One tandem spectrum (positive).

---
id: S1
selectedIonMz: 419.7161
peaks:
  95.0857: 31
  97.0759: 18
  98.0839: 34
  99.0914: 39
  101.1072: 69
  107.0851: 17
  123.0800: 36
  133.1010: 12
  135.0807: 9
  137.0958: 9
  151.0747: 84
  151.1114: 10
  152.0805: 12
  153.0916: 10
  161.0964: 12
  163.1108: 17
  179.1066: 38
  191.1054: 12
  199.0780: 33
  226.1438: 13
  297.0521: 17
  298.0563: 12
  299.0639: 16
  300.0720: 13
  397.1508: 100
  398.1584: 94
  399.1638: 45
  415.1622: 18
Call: Small ions: 153.0916 C9H13O2+, 135.0807 C9H11O+, 133.1010 C10H13+, 107.0851 C8H11+, 101.1072 C5H13N2+, 99.0914 C5H11N2+, 97.0759 C5H9N2+, 95.0857 C7H11+. No confident formula. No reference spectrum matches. Retention 3.5 min.

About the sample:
Organism or sample type: Homo sapiens
Instrument: maXis
This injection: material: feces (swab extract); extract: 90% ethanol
Dataset: AMG 500 09202016
